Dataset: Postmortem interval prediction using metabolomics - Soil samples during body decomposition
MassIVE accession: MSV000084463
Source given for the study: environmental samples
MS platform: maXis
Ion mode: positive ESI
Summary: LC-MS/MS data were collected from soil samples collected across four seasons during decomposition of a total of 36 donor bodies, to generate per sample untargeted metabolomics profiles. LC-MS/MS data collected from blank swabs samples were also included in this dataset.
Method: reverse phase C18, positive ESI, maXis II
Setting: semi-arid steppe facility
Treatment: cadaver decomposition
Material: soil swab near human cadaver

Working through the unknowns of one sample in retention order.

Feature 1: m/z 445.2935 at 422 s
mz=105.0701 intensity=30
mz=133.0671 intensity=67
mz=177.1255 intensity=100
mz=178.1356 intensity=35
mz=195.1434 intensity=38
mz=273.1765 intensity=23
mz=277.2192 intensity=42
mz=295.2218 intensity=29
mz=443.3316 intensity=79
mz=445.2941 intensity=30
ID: Best ion formula, uncertain: C27H41O5+. This spectrum alone may not be enough to confirm it.

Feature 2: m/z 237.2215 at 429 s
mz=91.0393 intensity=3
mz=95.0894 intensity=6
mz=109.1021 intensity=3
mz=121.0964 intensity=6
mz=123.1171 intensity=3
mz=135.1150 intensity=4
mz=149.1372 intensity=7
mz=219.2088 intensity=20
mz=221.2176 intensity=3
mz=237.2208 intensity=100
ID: Ion C16H29O+, likely [M+H]+ of C16H28O; structure open.

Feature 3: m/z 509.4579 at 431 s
mz=167.1384 intensity=9
mz=219.2140 intensity=16
mz=237.2218 intensity=100 ann=C16H29O+
mz=238.2273 intensity=22
mz=255.2302 intensity=86 ann=C16H31O2+
mz=256.2309 intensity=18
mz=473.4378 intensity=12 ann=C32H57O2+ loss of 2 H2O
mz=491.3886 intensity=9
mz=507.2914 intensity=8
mz=507.3669 intensity=18
ID: Best ion formula, uncertain: C32H61O4+. Likely class: Fatty Acyls. Confidence 0.74.

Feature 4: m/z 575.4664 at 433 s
mz=189.1124 intensity=30 ann=C9H17O4+
mz=263.2379 intensity=42 ann=C18H31O+
mz=277.2163 intensity=86 ann=C18H29O2+
mz=278.2175 intensity=17
mz=295.2268 intensity=100 ann=C18H31O3+
mz=296.2272 intensity=24
mz=403.3532 intensity=19 ann=C27H47O2+
mz=557.4489 intensity=28
mz=573.4550 intensity=17
mz=575.4637 intensity=37 ann=C36H63O5+ (precursor)
ID: Best ion formula, uncertain: C36H63O5+. Confidence 0.72.

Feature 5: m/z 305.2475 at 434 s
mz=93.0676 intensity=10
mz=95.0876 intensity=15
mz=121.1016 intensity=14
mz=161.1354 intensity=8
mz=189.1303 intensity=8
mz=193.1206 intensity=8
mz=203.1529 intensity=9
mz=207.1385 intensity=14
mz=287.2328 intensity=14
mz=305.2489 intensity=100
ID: Ion formula C20H33O2+; adduct and structure open.

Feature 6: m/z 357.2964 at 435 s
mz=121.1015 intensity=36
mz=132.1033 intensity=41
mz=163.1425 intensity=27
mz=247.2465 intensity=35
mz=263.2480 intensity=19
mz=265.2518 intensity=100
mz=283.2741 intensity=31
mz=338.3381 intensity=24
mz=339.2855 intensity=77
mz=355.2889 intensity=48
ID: Best ion formula, uncertain: C21H41O4+. Much of the strong signal is not assigned to this ion.

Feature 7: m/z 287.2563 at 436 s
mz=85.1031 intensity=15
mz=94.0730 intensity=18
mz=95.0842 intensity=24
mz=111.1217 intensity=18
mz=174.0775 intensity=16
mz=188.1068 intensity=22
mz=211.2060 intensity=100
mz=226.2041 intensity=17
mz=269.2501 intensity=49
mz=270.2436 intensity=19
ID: Best ion formula, uncertain: C17H35O3+. Much of the strong signal is not assigned to this ion.

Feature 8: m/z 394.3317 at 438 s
mz=86.0975 intensity=21 ann=C5H12N+
mz=132.1025 intensity=100 ann=C6H14NO2+
mz=263.2336 intensity=12
mz=348.3207 intensity=18
mz=376.2951 intensity=7
mz=376.3198 intensity=11 ann=C24H42NO2+ loss of H2O
mz=392.2704 intensity=15
mz=392.3018 intensity=13
mz=392.3465 intensity=12
mz=394.3328 intensity=69 ann=C24H44NO3+ (precursor)
ID: Ion C24H44NO3+, likely [M+H]+ of C24H43NO3; structure open. Likely class: Carboxylic acids and derivatives. Confidence 0.82.

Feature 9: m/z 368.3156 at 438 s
mz=95.0871 intensity=8 ann=C7H11+
mz=104.0709 intensity=100 ann=C4H10NO2+
mz=123.1139 intensity=8
mz=279.2345 intensity=8 ann=C18H31O2+ loss of C4H11NO
mz=350.3175 intensity=10
mz=350.3443 intensity=16
mz=366.1352 intensity=20
mz=366.2709 intensity=16
mz=366.3354 intensity=33
mz=368.3200 intensity=78 ann=C22H42NO3+ (precursor)
ID: Ion C22H42NO3+, likely [M+H]+ of C22H41NO3; structure open. Confidence 0.81.
Structure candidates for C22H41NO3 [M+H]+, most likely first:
3-[methyl-[(Z)-octadec-9-enoyl]amino]propanoic acid, CCCCCCCCC=CCCCCCCCC(=O)N(C)CCC(=O)O: 0.18
none of these: 0.82

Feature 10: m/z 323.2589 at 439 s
mz=95.0860 intensity=13 ann=C7H11+
mz=97.1021 intensity=21 ann=C7H13+
mz=217.1446 intensity=23
mz=245.2247 intensity=25 ann=C18H29+ loss of C2H6O3
mz=263.2365 intensity=19 ann=C18H31O+ loss of C2H4O2
mz=277.2145 intensity=100 ann=C18H29O2+ loss of C2H6O
mz=278.2228 intensity=15
mz=281.2430 intensity=17
mz=321.2836 intensity=13
mz=323.2598 intensity=47 ann=C20H35O3+ (precursor)
ID: Best ion formula, uncertain: C20H35O3+. Confidence 0.54.

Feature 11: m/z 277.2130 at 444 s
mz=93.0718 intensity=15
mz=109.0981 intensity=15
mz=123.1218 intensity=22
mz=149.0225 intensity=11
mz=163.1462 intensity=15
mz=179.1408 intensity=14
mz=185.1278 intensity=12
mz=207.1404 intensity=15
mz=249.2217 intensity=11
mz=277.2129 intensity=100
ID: Best ion formula, uncertain: C18H29O2+. Another ion of the same compound would help confirm this.

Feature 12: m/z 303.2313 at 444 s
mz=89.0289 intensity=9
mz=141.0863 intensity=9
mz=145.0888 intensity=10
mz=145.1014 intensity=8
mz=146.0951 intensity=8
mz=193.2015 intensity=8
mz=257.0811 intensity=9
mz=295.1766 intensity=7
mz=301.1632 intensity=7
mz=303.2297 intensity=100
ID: Best ion formula, uncertain: C18H32NaO2+. Another ion of the same compound would help confirm this.

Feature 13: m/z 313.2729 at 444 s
mz=121.1020 intensity=24 ann=C9H13+
mz=135.1169 intensity=9 ann=C10H15+
mz=137.1324 intensity=11 ann=C10H17+
mz=149.0619 intensity=24
mz=219.2108 intensity=54 ann=C16H27+ loss of C3H10O3
mz=220.2156 intensity=11
mz=237.2197 intensity=100 ann=C16H29O+ loss of C3H8O2
mz=238.2259 intensity=27
mz=295.2689 intensity=21
mz=313.2725 intensity=57 ann=C19H37O3+ (precursor)
ID: Ion C19H37O3+, likely [M+H]+ of C19H36O3; structure open. Confidence 0.83.
Structure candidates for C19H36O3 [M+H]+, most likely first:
3-hydroxypropyl (Z)-hexadec-9-enoate, CCCCCCC=CCCCCCCCC(=O)OCCCO: 0.21
none of these: 0.79

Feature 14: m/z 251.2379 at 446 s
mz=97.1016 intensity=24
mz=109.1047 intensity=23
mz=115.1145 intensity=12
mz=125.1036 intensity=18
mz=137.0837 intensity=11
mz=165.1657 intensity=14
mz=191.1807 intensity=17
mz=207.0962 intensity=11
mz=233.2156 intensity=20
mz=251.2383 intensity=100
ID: By mass alone: 165.1657 C12H21+, 97.1016 C7H13+. Formula: undetermined. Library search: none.

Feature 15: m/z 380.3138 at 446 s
mz=116.0703 intensity=34 ann=C5H10NO2+
mz=118.0880 intensity=100 ann=C5H12NO2+
mz=265.2464 intensity=12
mz=275.1945 intensity=11
mz=292.2271 intensity=28 ann=C18H30NO2+ loss of C5H12O
mz=336.3235 intensity=27 ann=C22H42NO+ loss of CO2
mz=362.3124 intensity=25
mz=364.3198 intensity=15
mz=378.2872 intensity=41
mz=380.3170 intensity=100 ann=C23H42NO3+ (precursor)
ID: Best ion formula, uncertain: C23H42NO3+. Confidence 0.58.

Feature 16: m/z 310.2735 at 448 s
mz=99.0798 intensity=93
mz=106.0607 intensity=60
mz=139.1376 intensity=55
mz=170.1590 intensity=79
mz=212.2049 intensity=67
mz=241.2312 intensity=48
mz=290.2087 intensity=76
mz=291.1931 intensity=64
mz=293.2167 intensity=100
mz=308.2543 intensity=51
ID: Best ion formula, uncertain: C19H36NO2+.

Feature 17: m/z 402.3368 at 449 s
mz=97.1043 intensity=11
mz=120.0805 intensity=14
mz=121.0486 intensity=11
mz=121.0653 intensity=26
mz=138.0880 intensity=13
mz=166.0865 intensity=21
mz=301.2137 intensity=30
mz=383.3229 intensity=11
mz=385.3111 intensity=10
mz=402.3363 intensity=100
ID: Best ion formula, uncertain: C26H44NO2+.

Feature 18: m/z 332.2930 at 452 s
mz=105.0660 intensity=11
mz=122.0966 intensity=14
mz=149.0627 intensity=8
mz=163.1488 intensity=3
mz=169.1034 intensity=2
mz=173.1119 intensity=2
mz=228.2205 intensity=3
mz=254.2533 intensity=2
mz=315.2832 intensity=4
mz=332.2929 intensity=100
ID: Tentatively phenylethylamide 331, CCCCCCCCCCCCCC(=O)NCCc1ccccc1 or a related isomer (C22H37NO, [M+H]+).

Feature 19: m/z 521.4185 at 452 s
mz=165.1254 intensity=12 ann=C11H17O+
mz=177.1289 intensity=14 ann=C12H17O+
mz=179.1373 intensity=13
mz=189.1129 intensity=32 ann=C9H17O4+
mz=195.1379 intensity=23 ann=C12H19O2+
mz=209.1900 intensity=32 ann=C14H25O+
mz=277.2160 intensity=100 ann=C18H29O2+
mz=278.2208 intensity=15
mz=295.2245 intensity=85 ann=C18H31O3+
mz=403.3167 intensity=15 ann=C26H43O3+
ID: Best ion formula, uncertain: C32H57O5+. Confidence 0.54.

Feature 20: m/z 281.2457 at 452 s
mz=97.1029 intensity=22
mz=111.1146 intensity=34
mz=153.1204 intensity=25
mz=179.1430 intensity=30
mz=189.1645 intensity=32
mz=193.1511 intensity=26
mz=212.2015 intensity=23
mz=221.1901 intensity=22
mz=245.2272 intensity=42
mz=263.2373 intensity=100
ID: Losses from the precursor: H2O to 263.2373, 2 H2O to 245.2272. Formula: undetermined. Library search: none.

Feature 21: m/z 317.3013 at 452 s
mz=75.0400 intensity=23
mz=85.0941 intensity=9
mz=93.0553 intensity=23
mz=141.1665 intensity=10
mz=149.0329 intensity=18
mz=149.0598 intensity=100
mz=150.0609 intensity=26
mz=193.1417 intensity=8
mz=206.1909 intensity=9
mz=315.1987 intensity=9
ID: Best ion formula, uncertain: C19H41O3+. This scan alone may not settle the call.

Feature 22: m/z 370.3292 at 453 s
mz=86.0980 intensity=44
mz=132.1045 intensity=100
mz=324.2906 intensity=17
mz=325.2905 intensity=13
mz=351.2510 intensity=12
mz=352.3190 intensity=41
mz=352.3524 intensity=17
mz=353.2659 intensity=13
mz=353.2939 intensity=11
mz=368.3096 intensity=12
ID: Losses from the precursor: H2O to 352.3190, C2H6O to 324.2906. By mass alone: 86.0980 C5H12N+. Possible markers: 86.0980 (leucine or isoleucine immonium). Formula: undetermined. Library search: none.

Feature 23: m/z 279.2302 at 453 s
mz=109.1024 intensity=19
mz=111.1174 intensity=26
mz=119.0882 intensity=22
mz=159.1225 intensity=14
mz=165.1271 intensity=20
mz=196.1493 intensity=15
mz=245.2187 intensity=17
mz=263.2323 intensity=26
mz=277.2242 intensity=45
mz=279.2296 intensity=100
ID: Ion formula C18H31O2+; adduct and structure open. This scan alone may not settle the call.

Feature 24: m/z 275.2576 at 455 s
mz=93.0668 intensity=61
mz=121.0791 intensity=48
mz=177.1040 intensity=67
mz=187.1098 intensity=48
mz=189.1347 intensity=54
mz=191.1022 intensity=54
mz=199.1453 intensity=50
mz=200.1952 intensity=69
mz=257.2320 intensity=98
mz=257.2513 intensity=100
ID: Best ion formula, uncertain: C16H35O3+. Another ion of the same compound would help confirm this. Much of the strong signal is not assigned to this ion.

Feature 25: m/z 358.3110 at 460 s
mz=105.0707 intensity=15 ann=C8H9+
mz=106.0748 intensity=3
mz=122.0947 intensity=7 ann=C8H12N+
mz=163.0775 intensity=5
mz=204.1320 intensity=2
mz=265.2583 intensity=3
mz=339.2963 intensity=4
mz=341.2900 intensity=3
mz=356.2966 intensity=3
mz=358.3107 intensity=100 ann=C24H40NO+ (precursor)
ID: Best ion formula, uncertain: C24H40NO+. Confidence 0.59.

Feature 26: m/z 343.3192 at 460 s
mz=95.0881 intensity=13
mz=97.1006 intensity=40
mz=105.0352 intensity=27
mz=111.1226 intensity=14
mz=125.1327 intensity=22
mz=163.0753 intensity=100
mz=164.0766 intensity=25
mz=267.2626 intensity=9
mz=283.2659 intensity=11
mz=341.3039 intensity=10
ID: Best ion formula, uncertain: C21H43O3+.

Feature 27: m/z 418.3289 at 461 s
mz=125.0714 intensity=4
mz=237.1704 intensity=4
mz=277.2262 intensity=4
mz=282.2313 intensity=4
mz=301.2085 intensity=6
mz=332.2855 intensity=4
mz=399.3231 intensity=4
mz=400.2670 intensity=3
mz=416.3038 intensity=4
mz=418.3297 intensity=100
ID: Ion formula C24H45NNaO3+; adduct and structure open. Another ion of the same compound would help confirm this.

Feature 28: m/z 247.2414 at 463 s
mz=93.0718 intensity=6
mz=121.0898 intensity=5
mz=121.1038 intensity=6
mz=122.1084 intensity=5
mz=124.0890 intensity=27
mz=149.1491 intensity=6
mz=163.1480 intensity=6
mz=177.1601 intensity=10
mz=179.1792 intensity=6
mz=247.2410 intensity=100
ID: Best ion formula, uncertain: C18H31+. Another ion of the same compound would help confirm this.

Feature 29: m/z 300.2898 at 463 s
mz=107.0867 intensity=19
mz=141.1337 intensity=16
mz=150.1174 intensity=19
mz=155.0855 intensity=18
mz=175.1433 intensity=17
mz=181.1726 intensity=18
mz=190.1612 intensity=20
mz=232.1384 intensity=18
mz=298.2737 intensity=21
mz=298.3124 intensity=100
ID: Best ion formula, uncertain: C18H38NO2+. Much of the strong signal is not assigned to this ion.

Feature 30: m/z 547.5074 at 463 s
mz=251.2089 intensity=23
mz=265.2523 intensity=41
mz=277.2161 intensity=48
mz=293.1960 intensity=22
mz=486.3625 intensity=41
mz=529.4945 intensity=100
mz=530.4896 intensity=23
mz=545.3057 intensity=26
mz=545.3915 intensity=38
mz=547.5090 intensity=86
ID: Best ion formula, uncertain: C36H67O3+. Another ion of the same compound would help confirm this.

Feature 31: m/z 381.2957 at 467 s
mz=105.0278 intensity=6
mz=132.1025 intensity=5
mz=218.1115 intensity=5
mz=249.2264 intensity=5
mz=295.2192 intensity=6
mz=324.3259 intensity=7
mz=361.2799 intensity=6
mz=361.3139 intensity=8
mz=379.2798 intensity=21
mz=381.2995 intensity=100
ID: Ion formula C21H42NaO4+; adduct and structure open. Another ion of the same compound would help confirm this.

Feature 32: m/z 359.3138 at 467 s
mz=95.0884 intensity=13
mz=97.0938 intensity=14
mz=127.1499 intensity=21 ann=C9H19+
mz=163.0768 intensity=45
mz=249.2655 intensity=11
mz=267.2693 intensity=67 ann=C18H35O+ loss of C3H8O3
mz=268.2747 intensity=23
mz=285.2764 intensity=39 ann=C18H37O2+ loss of C3H6O2
mz=341.3059 intensity=100 ann=C21H41O3+ loss of H2O
mz=359.3097 intensity=31
ID: Ion C21H43O4+, likely [M+H]+ of C21H42O4; structure open. Confidence 0.78.

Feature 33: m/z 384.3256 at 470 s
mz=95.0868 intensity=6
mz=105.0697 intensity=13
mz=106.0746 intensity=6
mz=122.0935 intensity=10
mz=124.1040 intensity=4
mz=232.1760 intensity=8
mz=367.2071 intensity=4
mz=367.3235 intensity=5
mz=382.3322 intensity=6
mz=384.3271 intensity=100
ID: Tentatively the lipid FA 18:2 amide of phenylethylamine (C26H41NO, [M+H]+).

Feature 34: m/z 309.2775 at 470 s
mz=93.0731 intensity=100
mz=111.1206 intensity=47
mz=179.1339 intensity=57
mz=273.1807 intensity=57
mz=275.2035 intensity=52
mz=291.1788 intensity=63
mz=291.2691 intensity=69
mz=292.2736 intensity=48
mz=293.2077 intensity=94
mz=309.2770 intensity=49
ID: Best ion formula, uncertain: C20H37O2+. Much of the strong signal is not assigned to this ion.
